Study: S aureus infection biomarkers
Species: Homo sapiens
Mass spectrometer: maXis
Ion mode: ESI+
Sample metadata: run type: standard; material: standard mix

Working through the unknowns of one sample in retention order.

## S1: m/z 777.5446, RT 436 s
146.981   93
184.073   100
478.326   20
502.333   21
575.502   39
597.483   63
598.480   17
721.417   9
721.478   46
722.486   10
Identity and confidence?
Neutral losses: C4H8 to 721.478, C6H12O6 to 597.483. No confident formula. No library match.

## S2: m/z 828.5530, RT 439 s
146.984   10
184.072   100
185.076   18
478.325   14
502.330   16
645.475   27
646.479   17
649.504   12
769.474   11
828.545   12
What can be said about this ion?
Best ion formula, uncertain: C46H80NNaO8P+. Class: Glycerophospholipids.
Peak formulas, by exact mass: m/z 146.984 C4H4O4P+ | m/z 769.474 C43H71NaO8P+ loss of C3H9N | m/z 828.545 C46H80NNaO8P+ precursor

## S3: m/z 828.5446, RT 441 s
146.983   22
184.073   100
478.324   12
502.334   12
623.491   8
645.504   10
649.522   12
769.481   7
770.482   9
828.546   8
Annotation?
Probably PC 40:9, C48H78NO8P, as [M+H]+.
Peak formulas, by exact mass: m/z 146.983 C4H4O4P+ | m/z 649.522 C43H69O4+ loss of C5H10NO4P | m/z 769.481 C45H70O8P+ loss of C3H9N | m/z 828.546 C48H79NO8P+ precursor

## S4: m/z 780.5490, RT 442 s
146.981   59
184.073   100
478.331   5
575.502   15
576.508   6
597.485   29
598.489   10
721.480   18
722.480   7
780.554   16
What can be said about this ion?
Best ion formula, uncertain: C42H80NNaO8P+. Class: Glycerophospholipids.
Peak formulas, by exact mass: m/z 146.981 C2H5NaO4P+ | m/z 721.480 C39H71NaO8P+ loss of C3H9N | m/z 780.554 C42H80NNaO8P+ precursor

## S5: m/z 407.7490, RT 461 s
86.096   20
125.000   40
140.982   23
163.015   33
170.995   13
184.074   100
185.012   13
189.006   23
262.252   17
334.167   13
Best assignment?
Low-mass fragments fit 86.096 C5H12N+. No confident formula. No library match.

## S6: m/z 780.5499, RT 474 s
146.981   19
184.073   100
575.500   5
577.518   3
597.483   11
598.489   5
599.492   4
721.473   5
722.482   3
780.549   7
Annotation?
Best ion formula, uncertain: C42H80NNaO8P+. Class: Glycerophospholipids.
Peak formulas, by exact mass: m/z 146.981 C2H5NaO4P+ | m/z 721.473 C39H71NaO8P+ loss of C3H9N | m/z 780.549 C42H80NNaO8P+ precursor

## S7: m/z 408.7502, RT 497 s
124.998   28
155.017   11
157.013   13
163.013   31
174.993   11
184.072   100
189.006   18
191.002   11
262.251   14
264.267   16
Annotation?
No confident formula. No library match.

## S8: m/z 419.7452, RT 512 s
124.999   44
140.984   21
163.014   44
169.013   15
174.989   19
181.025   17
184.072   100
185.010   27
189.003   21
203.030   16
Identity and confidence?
No confident formula. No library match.

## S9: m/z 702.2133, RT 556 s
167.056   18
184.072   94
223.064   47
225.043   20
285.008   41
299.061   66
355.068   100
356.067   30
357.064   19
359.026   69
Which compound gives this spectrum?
Reads as siloxane background ion.

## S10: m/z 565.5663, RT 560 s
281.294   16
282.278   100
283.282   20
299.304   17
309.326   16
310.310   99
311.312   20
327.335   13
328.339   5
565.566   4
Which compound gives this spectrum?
Likely N-[2-(hexadecanoylamino)ethyl]octadecanamide, CCCCCCCCCCCCCCCCCC(=O)NCCNC(=O)CCCCCCCCCCCCCCC or a close isomer (C36H72N2O2, [M+H]+). Class: Fatty Acyls.
Peak formulas, by exact mass: m/z 281.294 C18H37N2+ | m/z 282.278 C18H36NO+ | m/z 299.304 C18H39N2O+ | m/z 309.326 C20H41N2+ | m/z 310.310 C20H40NO+ | m/z 327.335 C20H43N2O+ | m/z 565.566 C36H73N2O2+ precursor
Candidates for C36H72N2O2 [M+H]+, with the chance of each: N-[2-(hexadecanoylamino)ethyl]octadecanamide, CCCCCCCCCCCCCCCCCC(=O)NCCNC(=O)CCCCCCCCCCCCCCC, p=0.73 | something else, p=0.27

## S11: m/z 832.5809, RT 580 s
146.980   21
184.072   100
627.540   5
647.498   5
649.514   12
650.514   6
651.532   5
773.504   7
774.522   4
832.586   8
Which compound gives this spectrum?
Best ion formula, uncertain: C46H84NNaO8P+. Class: Glycerophospholipids.
Peak formulas, by exact mass: m/z 146.980 C2H5NaO4P+ | m/z 773.504 C43H75NaO8P+ loss of C3H9N | m/z 832.586 C46H84NNaO8P+ precursor

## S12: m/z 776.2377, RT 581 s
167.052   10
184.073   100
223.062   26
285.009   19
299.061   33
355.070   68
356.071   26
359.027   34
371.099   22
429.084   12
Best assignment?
Reads as siloxane background ion.

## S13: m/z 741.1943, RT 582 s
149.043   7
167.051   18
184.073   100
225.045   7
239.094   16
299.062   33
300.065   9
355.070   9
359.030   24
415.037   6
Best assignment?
Reads as siloxane background ion.

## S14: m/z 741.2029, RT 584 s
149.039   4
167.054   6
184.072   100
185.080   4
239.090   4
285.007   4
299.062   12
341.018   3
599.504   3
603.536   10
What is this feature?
Reads as siloxane background ion. This scan alone may not settle the call.

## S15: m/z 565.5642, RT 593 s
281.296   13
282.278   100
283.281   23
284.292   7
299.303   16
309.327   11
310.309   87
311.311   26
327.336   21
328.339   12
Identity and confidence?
Likely N-[2-(hexadecanoylamino)ethyl]octadecanamide, CCCCCCCCCCCCCCCCCC(=O)NCCNC(=O)CCCCCCCCCCCCCCC or a close isomer (C36H72N2O2, [M+H]+). Class: Fatty Acyls.
Peak formulas, by exact mass: m/z 281.296 C18H37N2+ | m/z 282.278 C18H36NO+ | m/z 284.292 C18H38NO+ | m/z 299.303 C18H39N2O+ | m/z 309.327 C20H41N2+ | m/z 310.309 C20H40NO+ | m/z 327.336 C20H43N2O+
Candidates for C36H72N2O2 [M+H]+, with the chance of each: N-[2-(hexadecanoylamino)ethyl]octadecanamide, CCCCCCCCCCCCCCCCCC(=O)NCCNC(=O)CCCCCCCCCCCCCCC, p=0.73 | something else, p=0.27

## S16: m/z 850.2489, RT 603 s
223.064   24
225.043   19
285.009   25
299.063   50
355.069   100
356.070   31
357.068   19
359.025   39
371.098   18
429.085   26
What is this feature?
Reads as siloxane background ion.

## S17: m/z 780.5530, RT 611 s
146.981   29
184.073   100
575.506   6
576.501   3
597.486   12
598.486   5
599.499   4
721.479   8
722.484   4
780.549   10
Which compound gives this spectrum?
Best ion formula, uncertain: C42H80NNaO8P+. Class: Glycerophospholipids.
Peak formulas, by exact mass: m/z 146.981 C2H5NaO4P+ | m/z 575.506 C37H67O4+ | m/z 721.479 C39H71NaO8P+ loss of C3H9N | m/z 780.549 C42H80NNaO8P+ precursor

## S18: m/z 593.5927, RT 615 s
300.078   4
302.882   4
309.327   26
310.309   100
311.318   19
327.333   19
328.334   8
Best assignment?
[M+H]+ of C38H76N2O2; a weak lead is CCCCCCCCCCCCCCCCCC(=O)NCCNC(=O)CCCCCCCCCCCCCCCCC or something close to it. Class: Fatty Acyls.
Peak formulas, by exact mass: m/z 309.327 C20H41N2+ | m/z 310.309 C20H40NO+ | m/z 327.333 C20H43N2O+
Candidates for C38H76N2O2 [M+H]+, with the chance of each: CCCCCCCCCCCCCCCCCC(=O)NCCNC(=O)CCCCCCCCCCCCCCCCC, p=0.44 | something else, p=0.56

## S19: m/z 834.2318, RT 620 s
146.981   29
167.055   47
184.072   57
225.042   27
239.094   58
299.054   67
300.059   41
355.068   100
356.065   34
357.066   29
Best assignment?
Reads as siloxane background ion.

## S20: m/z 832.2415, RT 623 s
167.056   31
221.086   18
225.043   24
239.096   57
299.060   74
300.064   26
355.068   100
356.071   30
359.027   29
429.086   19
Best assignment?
Reads as siloxane background ion.

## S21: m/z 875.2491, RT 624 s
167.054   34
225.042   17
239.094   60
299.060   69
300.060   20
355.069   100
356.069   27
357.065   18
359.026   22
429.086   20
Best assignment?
Reads as siloxane background ion.

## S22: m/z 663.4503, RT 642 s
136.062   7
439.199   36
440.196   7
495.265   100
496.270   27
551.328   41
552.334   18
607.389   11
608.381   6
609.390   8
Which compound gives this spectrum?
Likely Tris(2,4-di-tert-butylphenyl)phosphate, CC(C)(C)c1ccc(OP(=O)(Oc2ccc(C(C)(C)C)cc2C(C)(C)C)Oc2ccc(C(C)(C)C)cc2C(C)(C)C)c(C(C)(C)C)c1 (C42H63O4P, [M+H]+). Class: Organic phosphoric acids and derivatives.
Peak formulas, by exact mass: m/z 439.199 C26H32O4P+ | m/z 495.265 C30H40O4P+ loss of C12H24 | m/z 551.328 C34H48O4P+ loss of C8H16 | m/z 607.389 C38H56O4P+ loss of C4H8
Candidates for C42H63O4P [M+H]+, with the chance of each: Tris(2,4-di-tert-butylphenyl)phosphate, CC(C)(C)c1ccc(OP(=O)(Oc2ccc(C(C)(C)C)cc2C(C)(C)C)Oc2ccc(C(C)(C)C)cc2C(C)(C)C)c(C(C)(C)C)c1, p=0.83 | something else, p=0.17

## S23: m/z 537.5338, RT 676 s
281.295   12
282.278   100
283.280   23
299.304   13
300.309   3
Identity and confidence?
[M+H]+ of C34H68N2O2; a weak lead is N-[2-(hexadecanoylamino)ethyl]hexadecanamide, CCCCCCCCCCCCCCCC(=O)NCCNC(=O)CCCCCCCCCCCCCCC or something close to it. Class: Fatty Acyls.
Peak formulas, by exact mass: m/z 281.295 C18H37N2+ | m/z 282.278 C18H36NO+ | m/z 299.304 C18H39N2O+
Candidates for C34H68N2O2 [M+H]+, with the chance of each: N-[2-(hexadecanoylamino)ethyl]hexadecanamide, CCCCCCCCCCCCCCCC(=O)NCCNC(=O)CCCCCCCCCCCCCCC, p=0.68 | something else, p=0.32

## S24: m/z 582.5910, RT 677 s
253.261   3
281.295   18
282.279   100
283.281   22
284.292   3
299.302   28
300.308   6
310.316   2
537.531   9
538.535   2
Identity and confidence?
Likely N-[2-(hexadecanoylamino)ethyl]octadecanamide, CCCCCCCCCCCCCCCCCC(=O)NCCNC(=O)CCCCCCCCCCCCCCC or a close isomer (C36H72N2O2, [M+NH4]+).
Peak formulas, by exact mass: m/z 281.295 C18H37N2+ | m/z 282.279 C18H36NO+ | m/z 299.302 C18H39N2O+ | m/z 537.531 C34H69N2O2+ loss of C2H7N
Candidates for C36H72N2O2 [M+NH4]+, with the chance of each: N-[2-(hexadecanoylamino)ethyl]octadecanamide, CCCCCCCCCCCCCCCCCC(=O)NCCNC(=O)CCCCCCCCCCCCCCC, p=0.71 | something else, p=0.29

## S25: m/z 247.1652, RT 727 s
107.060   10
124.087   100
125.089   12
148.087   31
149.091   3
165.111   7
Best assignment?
Best ion formula, uncertain: C12H19N6+.
Peak formulas, by exact mass: m/z 107.060 C6H7N2+ loss of C6H12N4 | m/z 124.087 C6H10N3+ loss of C6H9N3 | m/z 148.087 C8H10N3+ loss of C4H9N3 | m/z 165.111 C8H13N4+ loss of C4H6N2

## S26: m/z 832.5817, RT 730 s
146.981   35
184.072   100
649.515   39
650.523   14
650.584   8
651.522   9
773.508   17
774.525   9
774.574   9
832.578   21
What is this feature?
Best ion formula, uncertain: C46H84NNaO8P+. Class: Glycerophospholipids.
Peak formulas, by exact mass: m/z 146.981 C2H5NaO4P+ | m/z 773.508 C43H75NaO8P+ loss of C3H9N | m/z 832.578 C46H84NNaO8P+ precursor

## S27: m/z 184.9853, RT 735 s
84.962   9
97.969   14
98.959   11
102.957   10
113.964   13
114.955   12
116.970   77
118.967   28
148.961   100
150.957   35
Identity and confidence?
Reads as inorganic or metal-containing ion.

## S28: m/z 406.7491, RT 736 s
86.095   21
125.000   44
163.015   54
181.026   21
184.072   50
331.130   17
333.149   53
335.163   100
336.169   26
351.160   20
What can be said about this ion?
Low-mass fragments fit 86.095 C5H12N+. No confident formula. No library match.

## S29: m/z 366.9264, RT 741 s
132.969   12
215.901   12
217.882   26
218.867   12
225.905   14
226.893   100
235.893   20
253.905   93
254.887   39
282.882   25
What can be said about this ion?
Reads as inorganic or metal-containing ion.

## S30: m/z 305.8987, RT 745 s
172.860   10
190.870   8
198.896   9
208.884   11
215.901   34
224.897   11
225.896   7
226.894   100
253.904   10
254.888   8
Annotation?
Reads as inorganic or metal-containing ion.

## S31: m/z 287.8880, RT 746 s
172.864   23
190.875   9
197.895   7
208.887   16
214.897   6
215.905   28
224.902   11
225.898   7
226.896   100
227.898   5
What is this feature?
Reads as inorganic or metal-containing ion.

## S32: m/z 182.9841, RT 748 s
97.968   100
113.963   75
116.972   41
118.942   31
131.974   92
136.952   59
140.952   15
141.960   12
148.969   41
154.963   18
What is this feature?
Reads as inorganic or metal-containing ion.

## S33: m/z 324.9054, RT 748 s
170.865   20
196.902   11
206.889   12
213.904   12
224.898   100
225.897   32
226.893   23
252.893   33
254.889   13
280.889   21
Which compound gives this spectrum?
Reads as inorganic or metal-containing ion.

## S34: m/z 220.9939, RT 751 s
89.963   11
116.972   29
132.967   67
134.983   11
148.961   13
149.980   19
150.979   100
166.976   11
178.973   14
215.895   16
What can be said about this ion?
Reads as inorganic or metal-containing ion.
